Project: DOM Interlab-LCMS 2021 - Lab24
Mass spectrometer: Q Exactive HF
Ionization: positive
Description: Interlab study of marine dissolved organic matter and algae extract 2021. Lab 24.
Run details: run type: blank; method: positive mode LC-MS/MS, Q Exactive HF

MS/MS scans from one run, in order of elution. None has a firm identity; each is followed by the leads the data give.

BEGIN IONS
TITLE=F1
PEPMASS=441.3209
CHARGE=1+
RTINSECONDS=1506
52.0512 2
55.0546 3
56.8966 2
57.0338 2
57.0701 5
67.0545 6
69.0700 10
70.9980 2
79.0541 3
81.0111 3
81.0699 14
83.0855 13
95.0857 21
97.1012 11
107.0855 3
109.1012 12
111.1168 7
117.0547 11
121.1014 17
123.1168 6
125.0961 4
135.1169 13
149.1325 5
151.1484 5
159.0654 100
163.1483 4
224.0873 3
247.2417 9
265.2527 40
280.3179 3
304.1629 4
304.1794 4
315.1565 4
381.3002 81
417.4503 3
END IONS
C25H45O6+; most likely C25H44O6 as [M+H]+. No structure assigned.
Fragment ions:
m/z 57.0701 C4H9+
m/z 67.0545 C5H7+
m/z 69.0700 C5H9+
m/z 81.0699 C6H9+
m/z 83.0855 C6H11+
m/z 95.0857 C7H11+
m/z 97.1012 C7H13+
m/z 109.1012 C8H13+
m/z 111.1168 C8H15+
m/z 117.0547 C5H9O3+
m/z 121.1014 C9H13+
m/z 123.1168 C9H15+
m/z 125.0961 C8H13O+
m/z 135.1169 C10H15+
m/z 149.1325 C11H17+
m/z 151.1484 C11H19+
m/z 159.0654 C7H11O4+
m/z 247.2417 C18H31+
m/z 265.2527 C18H33O+
m/z 381.3002 C23H41O4+ loss of C2H4O2

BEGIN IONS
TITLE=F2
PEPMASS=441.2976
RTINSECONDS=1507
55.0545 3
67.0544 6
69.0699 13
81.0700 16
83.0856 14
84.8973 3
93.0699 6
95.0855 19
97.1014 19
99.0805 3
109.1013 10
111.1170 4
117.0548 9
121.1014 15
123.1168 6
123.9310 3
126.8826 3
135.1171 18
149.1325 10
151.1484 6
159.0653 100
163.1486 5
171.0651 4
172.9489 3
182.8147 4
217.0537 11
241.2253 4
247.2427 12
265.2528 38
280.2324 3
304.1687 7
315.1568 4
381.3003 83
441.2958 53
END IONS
Tentatively Diisononyl phthalate, CC(C)CCCCCCOC(=O)c1ccccc1C(=O)OCCCCCCC(C)C or a related isomer (C26H42O4, [M+Na]+). Another ion of the same compound would help confirm this.
Fragment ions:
m/z 67.0544 C5H7+
m/z 69.0699 C5H9+
m/z 81.0700 C6H9+
m/z 83.0856 C6H11+
m/z 93.0699 C7H9+
m/z 95.0855 C7H11+
m/z 97.1014 C7H13+
m/z 109.1013 C8H13+
m/z 111.1170 C8H15+
m/z 117.0548 C5H9O3+
m/z 121.1014 C9H13+
m/z 123.1168 C9H15+
m/z 135.1171 C10H15+
m/z 149.1325 C11H17+
m/z 151.1484 C11H19+
m/z 159.0653 C7H11O4+
m/z 163.1486 C12H19+
m/z 247.2427 C18H31+
m/z 265.2528 C18H33O+
m/z 315.1568 C17H24NaO4+
m/z 381.3003 C23H41O4+ loss of C3HNa
m/z 441.2958 C26H42NaO4+ (precursor)

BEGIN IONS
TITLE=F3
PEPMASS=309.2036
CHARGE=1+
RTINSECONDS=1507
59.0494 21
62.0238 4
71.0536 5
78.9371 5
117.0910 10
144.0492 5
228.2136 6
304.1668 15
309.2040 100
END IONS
Composition C16H30NaO4+; not identified further. Another ion of the same compound would help confirm this.

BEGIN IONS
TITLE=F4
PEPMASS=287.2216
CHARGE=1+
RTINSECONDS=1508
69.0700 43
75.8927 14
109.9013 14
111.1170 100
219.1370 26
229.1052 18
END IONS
Tentatively 2,2,4-Trimethyl-1,3-pentadienol diisobutyrate, CC(C)C(=O)OCC(C)(C)C(OC(=O)C(C)C)C(C)C (C16H30O4, [M+H]+).
Fragment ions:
m/z 69.0700 C5H9+
m/z 111.1170 C8H15+
Ranked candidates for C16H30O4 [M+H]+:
2,2,4-Trimethyl-1,3-pentadienol diisobutyrate, CC(C)C(=O)OCC(C)(C)C(OC(=O)C(C)C)C(C)C, p=65%
other, p=35%

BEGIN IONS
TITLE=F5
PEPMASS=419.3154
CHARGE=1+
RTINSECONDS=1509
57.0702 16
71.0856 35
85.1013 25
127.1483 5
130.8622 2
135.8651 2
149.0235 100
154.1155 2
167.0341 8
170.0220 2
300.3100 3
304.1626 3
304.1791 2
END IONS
Ranked ion formulas (unconfirmed): C26H43O4+ 0.88. If C26H43O4+: fragment formulas: 167.0341 C8H7O4+, 149.0235 C8H5O3+, 127.1483 C9H19+, 85.1013 C6H13+, 71.0856 C5H11+, 57.0702 C4H9+. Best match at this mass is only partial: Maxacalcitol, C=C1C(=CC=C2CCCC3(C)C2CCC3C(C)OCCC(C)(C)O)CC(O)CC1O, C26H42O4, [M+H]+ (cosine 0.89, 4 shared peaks). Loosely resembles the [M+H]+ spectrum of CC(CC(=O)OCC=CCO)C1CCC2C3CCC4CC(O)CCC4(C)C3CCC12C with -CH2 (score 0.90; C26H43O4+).

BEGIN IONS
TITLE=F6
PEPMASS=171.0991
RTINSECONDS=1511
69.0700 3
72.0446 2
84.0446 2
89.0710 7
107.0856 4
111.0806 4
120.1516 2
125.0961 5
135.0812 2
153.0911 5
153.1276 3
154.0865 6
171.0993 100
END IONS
No confident formula. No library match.

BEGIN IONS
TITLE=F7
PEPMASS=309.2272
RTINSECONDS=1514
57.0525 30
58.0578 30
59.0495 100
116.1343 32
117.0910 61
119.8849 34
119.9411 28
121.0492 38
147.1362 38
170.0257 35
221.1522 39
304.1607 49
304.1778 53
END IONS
Tentatively PPG (5), CC(O)COC(C)COC(C)COC(C)COC(C)CO or a related isomer (C15H32O6, [M+H]+).

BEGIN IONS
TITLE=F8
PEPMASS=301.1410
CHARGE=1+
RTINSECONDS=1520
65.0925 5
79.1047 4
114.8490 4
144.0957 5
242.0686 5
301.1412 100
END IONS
Composition C16H22NaO4+; not identified further. Another ion of the same compound would help confirm this.

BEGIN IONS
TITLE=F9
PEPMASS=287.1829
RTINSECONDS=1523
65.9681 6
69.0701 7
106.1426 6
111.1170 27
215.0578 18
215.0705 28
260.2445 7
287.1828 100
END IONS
By mass alone: 111.1170 C8H15+, 69.0701 C5H9+. No confident formula. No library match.

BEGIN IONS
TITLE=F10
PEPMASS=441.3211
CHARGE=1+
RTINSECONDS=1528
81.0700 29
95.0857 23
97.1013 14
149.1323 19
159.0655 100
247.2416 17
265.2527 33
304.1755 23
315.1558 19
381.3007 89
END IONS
Best ion formula, uncertain: C25H45O6+.
Fragment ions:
m/z 81.0700 C6H9+
m/z 95.0857 C7H11+
m/z 97.1013 C7H13+
m/z 149.1323 C11H17+
m/z 159.0655 C7H11O4+
m/z 247.2416 C18H31+
m/z 265.2527 C18H33O+
m/z 381.3007 C23H41O4+ loss of C2H4O2

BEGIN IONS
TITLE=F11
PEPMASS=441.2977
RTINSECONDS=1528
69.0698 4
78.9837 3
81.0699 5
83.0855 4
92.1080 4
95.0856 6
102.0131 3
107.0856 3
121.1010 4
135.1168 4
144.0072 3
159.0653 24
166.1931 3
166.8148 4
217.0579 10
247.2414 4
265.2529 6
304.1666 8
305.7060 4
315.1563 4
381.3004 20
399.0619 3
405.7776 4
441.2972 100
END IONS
Tentatively Diisononyl phthalate, CC(C)CCCCCCOC(=O)c1ccccc1C(=O)OCCCCCCC(C)C or a related isomer (C26H42O4, [M+Na]+). Another ion of the same compound would help confirm this.
Fragment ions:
m/z 69.0698 C5H9+
m/z 81.0699 C6H9+
m/z 83.0855 C6H11+
m/z 95.0856 C7H11+
m/z 107.0856 C8H11+
m/z 121.1010 C9H13+
m/z 135.1168 C10H15+
m/z 159.0653 C7H11O4+
m/z 247.2414 C18H31+
m/z 265.2529 C18H33O+
m/z 315.1563 C17H24NaO4+
m/z 381.3004 C23H41O4+ loss of C3HNa
m/z 441.2972 C26H42NaO4+ (precursor)

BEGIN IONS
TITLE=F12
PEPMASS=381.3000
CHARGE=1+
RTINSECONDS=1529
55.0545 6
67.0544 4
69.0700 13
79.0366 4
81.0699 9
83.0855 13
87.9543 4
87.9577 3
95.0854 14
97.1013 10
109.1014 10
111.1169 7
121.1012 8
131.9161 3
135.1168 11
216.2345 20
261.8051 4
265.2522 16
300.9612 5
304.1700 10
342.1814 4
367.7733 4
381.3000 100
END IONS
Composition C23H41O4+; not identified further.
Fragment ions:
m/z 55.0545 C4H7+
m/z 67.0544 C5H7+
m/z 69.0700 C5H9+
m/z 81.0699 C6H9+
m/z 83.0855 C6H11+
m/z 95.0854 C7H11+
m/z 97.1013 C7H13+
m/z 109.1014 C8H13+
m/z 111.1169 C8H15+
m/z 121.1012 C9H13+
m/z 135.1168 C10H15+
m/z 265.2522 C18H33O+
m/z 381.3000 C23H41O4+ (precursor)

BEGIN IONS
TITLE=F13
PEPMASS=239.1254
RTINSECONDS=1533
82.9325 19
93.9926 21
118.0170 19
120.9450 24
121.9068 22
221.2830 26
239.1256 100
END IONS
Composition C11H20NaO4+; not identified further. Another ion of the same compound would help confirm this.

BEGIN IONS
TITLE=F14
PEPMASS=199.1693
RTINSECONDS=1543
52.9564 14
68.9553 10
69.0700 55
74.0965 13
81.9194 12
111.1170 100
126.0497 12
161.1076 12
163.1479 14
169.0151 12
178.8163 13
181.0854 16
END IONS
C12H23O2+; most likely C12H22O2 as [M+H]+. No structure assigned.
Fragment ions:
m/z 69.0700 C5H9+
m/z 111.1170 C8H15+ loss of C4H8O2
m/z 163.1479 C12H19+ loss of 2 H2O
Ranked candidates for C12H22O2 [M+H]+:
1-Octen-3-yl butyrate, C=CC(CCCCC)OC(=O)CCC, p=16%
other, p=84%

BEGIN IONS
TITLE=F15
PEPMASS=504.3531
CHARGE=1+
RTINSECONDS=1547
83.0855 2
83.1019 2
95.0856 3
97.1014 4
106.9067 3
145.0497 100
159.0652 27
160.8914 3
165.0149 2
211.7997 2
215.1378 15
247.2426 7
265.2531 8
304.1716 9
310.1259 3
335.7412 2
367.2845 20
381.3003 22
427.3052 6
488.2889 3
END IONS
C26H50NO8+; most likely C26H46O8 as [M+NH4]+. No structure assigned. This scan alone may not settle the call.
Fragment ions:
m/z 145.0497 C6H9O4+
m/z 159.0652 C7H11O4+
m/z 247.2426 C18H31+
m/z 265.2531 C18H33O+
m/z 367.2845 C22H39O4+
m/z 381.3003 C23H41O4+
m/z 427.3052 C24H43O6+ loss of C2H7NO2

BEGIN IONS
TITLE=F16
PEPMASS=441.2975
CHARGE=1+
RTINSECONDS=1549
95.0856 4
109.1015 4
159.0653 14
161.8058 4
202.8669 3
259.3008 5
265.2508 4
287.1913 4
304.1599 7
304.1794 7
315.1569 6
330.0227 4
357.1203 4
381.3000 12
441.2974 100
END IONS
Tentatively Diisononyl phthalate, CC(C)CCCCCCOC(=O)c1ccccc1C(=O)OCCCCCCC(C)C or a related isomer (C26H42O4, [M+Na]+). Another ion of the same compound would help confirm this.
Fragment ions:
m/z 95.0856 C7H11+
m/z 109.1015 C8H13+
m/z 159.0653 C7H11O4+
m/z 265.2508 C16H34NaO+
m/z 315.1569 C17H24NaO4+
m/z 381.3000 C23H41O4+ loss of C3HNa
m/z 441.2974 C26H42NaO4+ (precursor)
